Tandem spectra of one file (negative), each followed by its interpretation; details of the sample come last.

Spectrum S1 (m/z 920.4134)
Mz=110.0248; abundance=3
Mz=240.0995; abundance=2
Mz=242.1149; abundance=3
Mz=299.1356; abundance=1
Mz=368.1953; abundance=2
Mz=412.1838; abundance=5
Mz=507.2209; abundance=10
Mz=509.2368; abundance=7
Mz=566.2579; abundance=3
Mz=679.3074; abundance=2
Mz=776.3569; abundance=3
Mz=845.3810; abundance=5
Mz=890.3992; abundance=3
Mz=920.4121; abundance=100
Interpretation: Precursor loses C2H5NO2 to 845.3810. Small ions: 110.0248 C5H4NO2-. No confident formula. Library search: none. Eluted at 181 s. CE 30.

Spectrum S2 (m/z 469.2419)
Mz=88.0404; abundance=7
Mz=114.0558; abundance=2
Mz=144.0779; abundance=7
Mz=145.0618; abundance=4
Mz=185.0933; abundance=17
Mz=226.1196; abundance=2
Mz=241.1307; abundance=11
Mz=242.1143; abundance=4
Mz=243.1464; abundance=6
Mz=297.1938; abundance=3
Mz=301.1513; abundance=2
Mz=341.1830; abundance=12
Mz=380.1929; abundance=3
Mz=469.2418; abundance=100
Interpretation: Likely formula C20H34N6O7 ([M-H]-, ion C20H33N6O7-). (p = 0.79). Eluted at 182 s. CE 30.
Assigned peaks: 469.2418 C20H33N6O7- precursor; 341.1830 C15H25N4O5-; 301.1513 C12H21N4O5-; 297.1938 C14H25N4O3-; 243.1464 C10H19N4O3-; 242.1143 C10H16N3O4-; 241.1307 C10H17N4O3-; 226.1196 C10H16N3O3-; 185.0933 C8H13N2O3-; 145.0618 C5H9N2O3-; 144.0779 C5H10N3O2-; 114.0558 C5H8NO2-; 88.0404 C3H6NO2-

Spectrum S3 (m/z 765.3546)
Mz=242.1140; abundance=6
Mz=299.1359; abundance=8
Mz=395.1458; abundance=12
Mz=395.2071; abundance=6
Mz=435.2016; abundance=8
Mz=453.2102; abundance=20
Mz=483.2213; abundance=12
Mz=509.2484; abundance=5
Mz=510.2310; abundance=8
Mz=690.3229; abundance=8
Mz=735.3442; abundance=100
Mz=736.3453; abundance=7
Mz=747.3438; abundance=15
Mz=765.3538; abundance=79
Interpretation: Precursor loses H2O to 747.3438, CH2O to 735.3442. No confident formula. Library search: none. Eluted at 180 s. CE 30.

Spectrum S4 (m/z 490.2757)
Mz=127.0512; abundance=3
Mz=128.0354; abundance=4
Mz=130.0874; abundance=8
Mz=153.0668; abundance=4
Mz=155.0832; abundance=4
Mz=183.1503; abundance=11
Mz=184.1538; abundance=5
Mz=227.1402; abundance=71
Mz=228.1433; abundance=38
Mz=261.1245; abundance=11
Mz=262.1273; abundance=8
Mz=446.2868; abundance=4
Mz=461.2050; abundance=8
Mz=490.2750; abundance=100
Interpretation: Likely formula C25H38N4O6 ([M-H]-, ion C25H37N4O6-). What was isolated is the M+1 isotope of that ion. (p = 0.92). Eluted at 217 s. CE 30.

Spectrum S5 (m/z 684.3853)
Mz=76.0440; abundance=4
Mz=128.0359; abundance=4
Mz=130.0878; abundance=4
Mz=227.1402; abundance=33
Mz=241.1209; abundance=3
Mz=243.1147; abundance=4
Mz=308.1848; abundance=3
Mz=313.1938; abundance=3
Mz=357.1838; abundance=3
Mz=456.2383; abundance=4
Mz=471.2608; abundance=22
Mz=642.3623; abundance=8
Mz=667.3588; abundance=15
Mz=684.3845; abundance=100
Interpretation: Tentative composition C31H52N7O10-. What was isolated is the M+2 isotope of that ion. (p = 0.55). Eluted at 216 s. CE 30.

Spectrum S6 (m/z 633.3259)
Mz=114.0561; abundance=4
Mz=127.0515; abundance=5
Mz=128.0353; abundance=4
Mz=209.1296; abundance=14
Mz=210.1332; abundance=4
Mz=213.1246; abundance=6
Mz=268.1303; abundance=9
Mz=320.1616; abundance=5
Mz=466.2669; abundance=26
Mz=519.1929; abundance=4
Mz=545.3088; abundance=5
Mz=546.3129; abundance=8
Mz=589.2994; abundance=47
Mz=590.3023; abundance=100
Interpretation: Likely formula C30H46N6O9 ([M-H]-, ion C30H45N6O9-). Eluted at 215 s. CE 30.

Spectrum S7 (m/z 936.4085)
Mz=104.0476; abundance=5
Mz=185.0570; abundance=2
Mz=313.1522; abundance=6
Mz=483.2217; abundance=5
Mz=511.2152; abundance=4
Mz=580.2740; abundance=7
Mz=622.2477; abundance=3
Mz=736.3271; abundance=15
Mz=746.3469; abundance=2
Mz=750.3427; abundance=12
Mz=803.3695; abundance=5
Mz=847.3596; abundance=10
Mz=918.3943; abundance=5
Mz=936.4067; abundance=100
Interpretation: No confident formula. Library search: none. Eluted at 182 s. CE 30.

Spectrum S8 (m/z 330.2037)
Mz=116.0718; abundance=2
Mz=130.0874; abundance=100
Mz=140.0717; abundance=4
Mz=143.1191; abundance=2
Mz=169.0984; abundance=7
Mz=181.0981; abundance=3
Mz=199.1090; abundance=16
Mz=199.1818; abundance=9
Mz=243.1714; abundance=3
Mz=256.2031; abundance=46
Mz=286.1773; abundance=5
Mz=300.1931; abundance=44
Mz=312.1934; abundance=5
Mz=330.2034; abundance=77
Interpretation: Tentatively Ser-Leu-Ile, CCC(C)C(NC(=O)C(CC(C)C)NC(=O)C(N)CO)C(=O)O or a related isomer (C15H29N3O5, [M-H]-). Class: Carboxylic acids and derivatives. (p = 0.51). Eluted at 211 s. CE 30.
Structure candidates for C15H29N3O5 [M-H]-, most likely first: Ser-Leu-Leu, CC(C)CC(NC(=O)C(CC(C)C)NC(=O)C(N)CO)C(=O)O 6%; Ser-Ile-Leu, CCC(C)C(NC(=O)C(N)CO)C(=O)NC(CC(C)C)C(=O)O 5%; Ser-Ile-Ile, CCC(C)C(NC(=O)C(NC(=O)C(N)CO)C(C)CC)C(=O)O 4%; Ser-Leu-Ile, CCC(C)C(NC(=O)C(CC(C)C)NC(=O)C(N)CO)C(=O)O 4%; something else 81%
Assigned peaks: 330.2034 C15H28N3O5- precursor; 312.1934 C15H26N3O4- (H2O lost); 300.1931 C14H26N3O4- (CH2O lost); 286.1773 C13H24N3O4- (C2H4O lost); 256.2031 C13H26N3O2- (C2H2O3 lost); 199.1818 C11H23N2O-; 199.1090 C9H15N2O3-; 169.0984 C8H13N2O2-; 130.0874 C6H12NO2-

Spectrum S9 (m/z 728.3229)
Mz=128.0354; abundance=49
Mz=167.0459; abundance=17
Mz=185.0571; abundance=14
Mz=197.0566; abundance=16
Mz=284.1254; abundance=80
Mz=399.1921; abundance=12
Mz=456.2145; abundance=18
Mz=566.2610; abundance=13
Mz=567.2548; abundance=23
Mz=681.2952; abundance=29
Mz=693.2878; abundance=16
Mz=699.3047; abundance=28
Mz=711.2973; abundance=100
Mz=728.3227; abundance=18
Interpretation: Likely formula C29H47N9O13 ([M-H]-, ion C29H46N9O13-). This scan alone may not settle the call. (p = 0.89). Eluted at 187 s. CE 30.
Assigned peaks: 728.3227 C29H46N9O13- precursor; 711.2973 C29H43N8O13- (NH3 lost); 456.2145 C24H30N3O6-; 399.1921 C22H27N2O5-; 284.1254 C12H18N3O5-; 197.0566 C8H9N2O4-; 185.0571 C7H9N2O4-; 167.0459 C7H7N2O3-; 128.0354 C5H6NO3-

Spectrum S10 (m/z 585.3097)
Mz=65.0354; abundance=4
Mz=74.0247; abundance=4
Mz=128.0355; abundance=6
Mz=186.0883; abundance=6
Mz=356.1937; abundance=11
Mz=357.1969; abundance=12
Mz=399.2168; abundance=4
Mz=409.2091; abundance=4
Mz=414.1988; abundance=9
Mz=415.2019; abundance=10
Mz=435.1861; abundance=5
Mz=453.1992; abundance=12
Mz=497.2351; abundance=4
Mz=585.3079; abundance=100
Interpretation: Likely formula C25H43N7O9 ([M-H]-, ion C25H42N7O9-). What was isolated is the M+1 isotope of that ion. (p = 0.83). Eluted at 199 s. CE 30.

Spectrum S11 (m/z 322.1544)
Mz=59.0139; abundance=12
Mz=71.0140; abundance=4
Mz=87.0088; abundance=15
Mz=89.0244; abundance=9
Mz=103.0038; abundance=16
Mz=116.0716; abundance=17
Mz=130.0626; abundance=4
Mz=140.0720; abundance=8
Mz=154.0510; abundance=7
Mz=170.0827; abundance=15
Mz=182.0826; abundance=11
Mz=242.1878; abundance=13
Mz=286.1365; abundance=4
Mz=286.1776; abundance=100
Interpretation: Likely formula C13H25N3O4 ([M+Cl]-, ion C13H25ClN3O4-). This ion alone may not settle the call. (p = 0.86). Eluted at 201 s. CE 30.
Assigned peaks: 286.1776 C13H24N3O4- (HCl lost); 242.1878 C12H24N3O2- (CHClO2 lost); 170.0827 C8H12NO3-; 154.0510 C7H8NO3-; 140.0720 C7H10NO2-; 130.0626 C4H8N3O2-; 116.0716 C5H10NO2-; 103.0038 C3H3O4-; 89.0244 C3H5O3-; 87.0088 C3H3O3-; 71.0140 C3H3O2-; 59.0139 C2H3O2-

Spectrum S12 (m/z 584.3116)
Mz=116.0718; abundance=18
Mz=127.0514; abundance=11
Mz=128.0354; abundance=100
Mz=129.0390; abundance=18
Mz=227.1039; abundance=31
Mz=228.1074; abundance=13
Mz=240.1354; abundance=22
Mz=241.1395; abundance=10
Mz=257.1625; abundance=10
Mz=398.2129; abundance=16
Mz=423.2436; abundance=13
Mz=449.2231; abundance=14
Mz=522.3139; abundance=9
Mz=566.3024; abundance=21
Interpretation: Likely formula C26H44N6O9 ([M-H]-, ion C26H43N6O9-). What was isolated is the M+1 isotope of that ion. (p = 0.88). Eluted at 202 s. CE 30.

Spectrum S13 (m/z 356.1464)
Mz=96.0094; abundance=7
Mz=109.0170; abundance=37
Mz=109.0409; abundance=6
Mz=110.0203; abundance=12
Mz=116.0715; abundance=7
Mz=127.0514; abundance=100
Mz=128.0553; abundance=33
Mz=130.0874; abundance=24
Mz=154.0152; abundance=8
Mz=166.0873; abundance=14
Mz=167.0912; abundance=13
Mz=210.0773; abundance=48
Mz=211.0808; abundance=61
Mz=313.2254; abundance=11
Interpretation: Likely formula C15H23N3O7 ([M-H]-, ion C15H22N3O7-). (p = 0.79). Eluted at 207 s. CE 30.
Assigned peaks: 210.0773 C10H12NO4-; 166.0873 C9H12NO2-; 154.0152 C6H4NO4-; 130.0874 C6H12NO2-; 127.0514 C5H7N2O2-; 116.0715 C5H10NO2-; 109.0409 C5H5N2O-; 109.0170 C5H3NO2-•; 96.0094 C4H2NO2-

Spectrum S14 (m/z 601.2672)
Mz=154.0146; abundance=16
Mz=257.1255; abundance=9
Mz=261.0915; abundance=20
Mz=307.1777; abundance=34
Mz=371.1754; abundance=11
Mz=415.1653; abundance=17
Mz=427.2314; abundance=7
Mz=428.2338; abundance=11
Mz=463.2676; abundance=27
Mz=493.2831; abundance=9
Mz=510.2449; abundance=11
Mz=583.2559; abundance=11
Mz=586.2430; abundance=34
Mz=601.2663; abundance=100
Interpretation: Precursor loses H2O to 583.2559. Small ions: 154.0146 C6H4NO4-. No confident formula. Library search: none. Eluted at 182 s. CE 30.

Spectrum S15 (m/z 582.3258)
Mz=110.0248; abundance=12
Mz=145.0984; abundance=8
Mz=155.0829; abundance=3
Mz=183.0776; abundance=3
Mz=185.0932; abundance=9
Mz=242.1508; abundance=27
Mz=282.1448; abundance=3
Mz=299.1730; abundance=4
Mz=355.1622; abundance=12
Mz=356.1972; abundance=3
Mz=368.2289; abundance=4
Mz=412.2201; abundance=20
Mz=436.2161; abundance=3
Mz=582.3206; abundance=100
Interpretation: Small ions: 155.0829 C7H11N2O2-, 145.0984 C6H13N2O2-, 110.0248 C5H4NO2-. No confident formula. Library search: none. Eluted at 176 s. CE 30.

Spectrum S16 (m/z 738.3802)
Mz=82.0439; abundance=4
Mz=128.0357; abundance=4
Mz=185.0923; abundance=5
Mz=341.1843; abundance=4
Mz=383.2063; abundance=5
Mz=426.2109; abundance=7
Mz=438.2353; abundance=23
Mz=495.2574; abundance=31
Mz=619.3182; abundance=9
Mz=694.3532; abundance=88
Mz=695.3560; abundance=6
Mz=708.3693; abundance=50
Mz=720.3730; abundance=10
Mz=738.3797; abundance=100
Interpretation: Likely formula C32H53N9O11 ([M-H]-, ion C32H52N9O11-). (p = 0.85). Eluted at 199 s. CE 30.
Assigned peaks: 738.3797 C32H52N9O11- precursor; 708.3693 C31H50N9O10- (CH2O lost); 694.3532 C30H48N9O10- (C2H4O lost); 426.2109 C17H28N7O6-; 341.1843 C16H21N8O-; 185.0923 C8H13N2O3-; 128.0357 C5H6NO3-

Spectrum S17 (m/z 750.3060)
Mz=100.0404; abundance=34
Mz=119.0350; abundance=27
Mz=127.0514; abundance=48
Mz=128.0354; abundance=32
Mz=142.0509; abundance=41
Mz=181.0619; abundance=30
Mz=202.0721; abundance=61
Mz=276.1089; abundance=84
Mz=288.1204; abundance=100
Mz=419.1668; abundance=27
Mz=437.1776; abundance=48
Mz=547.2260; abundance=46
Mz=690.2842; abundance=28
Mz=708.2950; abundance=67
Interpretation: Tentative composition C29H45N9NaO13-. This ion alone may not settle the call. (p = 0.68). Eluted at 189 s. CE 30.
Assigned peaks: 690.2842 C27H41N9NaO11- (C2H4O2 lost); 288.1204 C11H18N3O6-; 276.1089 C11H18NO7-; 202.0721 C8H12NO5-; 181.0619 C8H9N2O3-; 142.0509 C6H8NO3-; 128.0354 C5H6NO3-; 127.0514 C5H7N2O2-; 119.0350 C4H7O4-; 100.0404 C4H6NO2-

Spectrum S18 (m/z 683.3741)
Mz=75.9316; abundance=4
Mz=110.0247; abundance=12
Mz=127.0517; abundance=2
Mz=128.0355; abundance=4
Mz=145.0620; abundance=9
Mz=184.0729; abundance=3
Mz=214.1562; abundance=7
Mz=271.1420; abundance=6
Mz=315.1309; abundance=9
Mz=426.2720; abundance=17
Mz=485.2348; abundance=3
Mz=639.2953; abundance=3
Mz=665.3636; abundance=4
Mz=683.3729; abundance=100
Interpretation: Precursor loses H2O to 665.3636. Small ions: 145.0620 C5H9N2O3-, 128.0355 C5H6NO3-, 127.0517 C5H7N2O2-, 110.0247 C5H4NO2-. Tentative formulas, best first: C29H55N4O14- 0.10. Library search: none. Eluted at 199 s. CE 30.

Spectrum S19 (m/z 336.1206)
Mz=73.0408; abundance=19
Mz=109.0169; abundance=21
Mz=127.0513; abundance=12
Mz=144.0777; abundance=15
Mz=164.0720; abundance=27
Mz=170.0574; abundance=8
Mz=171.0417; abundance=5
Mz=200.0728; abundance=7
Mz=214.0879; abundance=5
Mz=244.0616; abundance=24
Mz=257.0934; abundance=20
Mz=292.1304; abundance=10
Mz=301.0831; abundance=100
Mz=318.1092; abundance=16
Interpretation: Tentatively Asp-Gly-Phe, NC(CC(=O)O)C(=O)NCC(=O)NC(Cc1ccccc1)C(=O)O or a related isomer (C15H19N3O6, [M-H]-). (p = 0.50). Eluted at 197 s. CE 30.
Structure candidates for C15H19N3O6 [M-H]-, most likely first: Asp-Gly-Phe, NC(CC(=O)O)C(=O)NCC(=O)NC(Cc1ccccc1)C(=O)O 18%; something else 82%
Assigned peaks: 318.1092 C15H16N3O5- (H2O lost); 301.0831 C15H13N2O5- (H2O + NH3 lost); 292.1304 C14H18N3O4- (CO2 lost); 257.0934 C14H13N2O3- (CH5NO3 lost); 244.0616 C13H10NO4- (C2H8N2O2 lost); 214.0879 C13H12NO2-; 171.0417 C6H7N2O4-; 170.0574 C6H8N3O3-; 164.0720 C9H10NO2-; 144.0777 C5H10N3O2-; 127.0513 C5H7N2O2-; 109.0169 C5H3NO2-•; 73.0408 C2H5N2O-

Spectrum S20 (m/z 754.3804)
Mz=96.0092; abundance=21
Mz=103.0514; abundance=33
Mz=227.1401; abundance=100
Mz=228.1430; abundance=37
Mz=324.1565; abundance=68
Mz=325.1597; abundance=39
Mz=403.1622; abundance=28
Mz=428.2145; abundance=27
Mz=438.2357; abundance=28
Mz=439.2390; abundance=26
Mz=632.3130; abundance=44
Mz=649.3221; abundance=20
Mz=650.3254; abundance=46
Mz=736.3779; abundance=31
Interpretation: Likely formula C33H54N8O12 ([M-H]-, ion C33H53N8O12-). What was isolated is the M+1 isotope of that ion. (p = 0.81). Eluted at 215 s. CE 30.

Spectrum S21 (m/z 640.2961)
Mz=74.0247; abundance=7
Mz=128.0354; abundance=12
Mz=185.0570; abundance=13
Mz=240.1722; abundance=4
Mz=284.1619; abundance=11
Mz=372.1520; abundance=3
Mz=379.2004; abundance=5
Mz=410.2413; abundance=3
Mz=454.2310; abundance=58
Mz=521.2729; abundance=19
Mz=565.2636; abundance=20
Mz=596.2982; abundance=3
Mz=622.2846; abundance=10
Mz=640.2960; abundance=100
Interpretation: Tentative composition C27H42N7O11-. (p = 0.81). Eluted at 196 s. CE 30.
Assigned peaks: 640.2960 C27H42N7O11- precursor; 622.2846 C27H40N7O10- (H2O lost); 565.2636 C25H37N6O9- (C2H5NO2 lost); 454.2310 C20H32N5O7-; 410.2413 C19H32N5O5-; 284.1619 C13H22N3O4-; 240.1722 C12H22N3O2-; 185.0570 C7H9N2O4-; 128.0354 C5H6NO3-; 74.0247 C2H4NO2-

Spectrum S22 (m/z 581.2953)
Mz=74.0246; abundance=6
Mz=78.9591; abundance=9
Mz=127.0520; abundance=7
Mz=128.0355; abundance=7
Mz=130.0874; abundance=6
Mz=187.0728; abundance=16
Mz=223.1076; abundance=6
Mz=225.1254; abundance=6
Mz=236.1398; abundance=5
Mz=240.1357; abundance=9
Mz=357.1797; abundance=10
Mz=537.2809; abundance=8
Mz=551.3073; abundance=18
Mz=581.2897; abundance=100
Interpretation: Small ions: 130.0874 C6H12NO2-, 128.0355 C5H6NO3-, 74.0246 C2H4NO2-. Often a marker: 74.0246 (glycinate); isomers are possible. No confident formula. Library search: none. Eluted at 218 s. CE 30.

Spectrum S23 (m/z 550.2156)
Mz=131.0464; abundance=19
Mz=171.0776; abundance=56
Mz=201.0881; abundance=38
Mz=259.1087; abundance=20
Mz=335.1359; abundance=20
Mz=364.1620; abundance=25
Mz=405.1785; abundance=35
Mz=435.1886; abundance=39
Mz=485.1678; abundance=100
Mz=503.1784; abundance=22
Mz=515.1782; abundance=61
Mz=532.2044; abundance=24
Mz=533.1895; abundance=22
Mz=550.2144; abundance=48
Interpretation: Tentatively CC(NC(=O)C(N)CC(=O)O)C(=O)NC(Cc1ccc(O)cc1)C(=O)N1CCCC1C(=O)NC(CO)C(=O)O or a related isomer (C24H33N5O10, [M-H]-). (p = 0.52). Eluted at 181 s. CE 30.
Structure candidates for C24H33N5O10 [M-H]-, most likely first: CC(NC(=O)C(N)CC(=O)O)C(=O)NC(Cc1ccc(O)cc1)C(=O)N1CCCC1C(=O)NC(CO)C(=O)O 36%; something else 64%
Assigned peaks: 550.2144 C24H32N5O10- precursor; 533.1895 C24H29N4O10- (NH3 lost); 532.2044 C24H30N5O9- (H2O lost); 515.1782 C24H27N4O9- (H2O + NH3 lost); 503.1784 C23H27N4O9- (CH5NO lost); 485.1678 C23H25N4O8- (CH7NO2 lost); 435.1886 C20H27N4O7-; 405.1785 C19H25N4O6-; 335.1359 C15H19N4O5-; 259.1087 C14H15N2O3-; 201.0881 C8H13N2O4-; 171.0776 C7H11N2O3-; 131.0464 C4H7N2O3-

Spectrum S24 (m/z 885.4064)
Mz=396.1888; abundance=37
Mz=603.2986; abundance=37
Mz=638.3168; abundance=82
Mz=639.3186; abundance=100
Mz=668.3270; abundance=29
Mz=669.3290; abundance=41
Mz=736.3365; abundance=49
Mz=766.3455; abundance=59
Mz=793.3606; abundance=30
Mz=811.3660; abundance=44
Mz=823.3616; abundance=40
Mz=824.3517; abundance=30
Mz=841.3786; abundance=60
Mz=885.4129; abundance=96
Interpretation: No confident formula. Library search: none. Eluted at 196 s. CE 30.

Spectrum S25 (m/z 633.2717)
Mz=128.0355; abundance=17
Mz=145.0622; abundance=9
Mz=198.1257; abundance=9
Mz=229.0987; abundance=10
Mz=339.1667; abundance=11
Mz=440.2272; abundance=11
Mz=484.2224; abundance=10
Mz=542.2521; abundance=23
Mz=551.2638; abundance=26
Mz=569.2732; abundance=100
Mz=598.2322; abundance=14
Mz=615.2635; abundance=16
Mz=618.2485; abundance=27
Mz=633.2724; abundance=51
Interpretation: Ion formula C28H38N7O10-; adduct and structure open. What was isolated is the M+1 isotope of that ion. Eluted at 208 s. CE 30.

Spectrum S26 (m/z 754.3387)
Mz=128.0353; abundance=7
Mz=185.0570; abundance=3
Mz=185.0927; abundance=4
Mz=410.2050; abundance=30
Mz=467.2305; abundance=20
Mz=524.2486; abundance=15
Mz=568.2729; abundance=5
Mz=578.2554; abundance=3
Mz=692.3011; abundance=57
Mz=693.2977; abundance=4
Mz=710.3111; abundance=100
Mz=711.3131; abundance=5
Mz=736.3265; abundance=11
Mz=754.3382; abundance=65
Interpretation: Tentative composition C31H48N9O13-. (p = 0.60). Eluted at 181 s. CE 30.
Assigned peaks: 754.3382 C31H48N9O13- precursor; 736.3265 C31H46N9O12- (H2O lost); 710.3111 C29H44N9O12- (C2H4O lost); 692.3011 C29H42N9O11- (C2H6O2 lost); 524.2486 C22H34N7O8-; 467.2305 C25H31N4O5-; 185.0927 C8H13N2O3-; 128.0353 C5H6NO3-

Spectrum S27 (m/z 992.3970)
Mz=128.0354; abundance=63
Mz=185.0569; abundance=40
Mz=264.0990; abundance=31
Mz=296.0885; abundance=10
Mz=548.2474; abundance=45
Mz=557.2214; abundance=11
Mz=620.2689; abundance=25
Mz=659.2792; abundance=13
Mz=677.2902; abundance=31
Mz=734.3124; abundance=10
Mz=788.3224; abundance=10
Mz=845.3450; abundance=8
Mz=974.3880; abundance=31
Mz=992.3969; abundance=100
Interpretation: Precursor loses H2O to 974.3880. Small ions: 128.0354 C5H6NO3-. No confident formula. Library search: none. Eluted at 188 s. CE 30.

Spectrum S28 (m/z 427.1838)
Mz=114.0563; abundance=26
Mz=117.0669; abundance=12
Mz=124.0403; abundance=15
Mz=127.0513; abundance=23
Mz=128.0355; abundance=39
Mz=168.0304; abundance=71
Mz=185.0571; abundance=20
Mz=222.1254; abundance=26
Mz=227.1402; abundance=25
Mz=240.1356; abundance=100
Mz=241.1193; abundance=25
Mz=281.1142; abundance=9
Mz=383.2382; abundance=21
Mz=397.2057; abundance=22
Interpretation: Likely formula C18H28N4O8 ([M-H]-, ion C18H27N4O8-). Class: Polypeptides. (p = 0.90). Eluted at 209 s. CE 30.
Assigned peaks: 281.1142 C13H17N2O5-; 241.1193 C11H17N2O4-; 240.1356 C11H18N3O3-; 227.1402 C11H19N2O3-; 222.1254 C11H16N3O2-; 185.0571 C7H9N2O4-; 168.0304 C7H6NO4-; 128.0355 C5H6NO3-; 127.0513 C5H7N2O2-; 124.0403 C6H6NO2-; 117.0669 C4H9N2O2-; 114.0563 C5H8NO2-

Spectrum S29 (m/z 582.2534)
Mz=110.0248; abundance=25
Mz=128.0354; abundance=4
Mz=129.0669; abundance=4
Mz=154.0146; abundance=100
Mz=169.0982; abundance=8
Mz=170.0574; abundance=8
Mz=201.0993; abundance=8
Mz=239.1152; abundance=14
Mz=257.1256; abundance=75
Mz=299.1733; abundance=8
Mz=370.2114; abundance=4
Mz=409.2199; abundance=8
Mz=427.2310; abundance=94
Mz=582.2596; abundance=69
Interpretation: Small ions: 170.0574 C6H8N3O3-, 169.0982 C8H13N2O2-, 154.0146 C6H4NO4-, 110.0248 C5H4NO2-. No confident formula. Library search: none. Eluted at 188 s. CE 30.

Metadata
Species: Lacticaseibacillus casei
Mass spectrometer: Thermo Orbitrap Exploris 120
Run details: time: 2 hours; treatment: hydrogen peroxide oxidative stress; method: negative ion mode, reversed phase; medium: MRS; material: bacterial cells; dose: 1.5 mM; genotype: wild type
Project: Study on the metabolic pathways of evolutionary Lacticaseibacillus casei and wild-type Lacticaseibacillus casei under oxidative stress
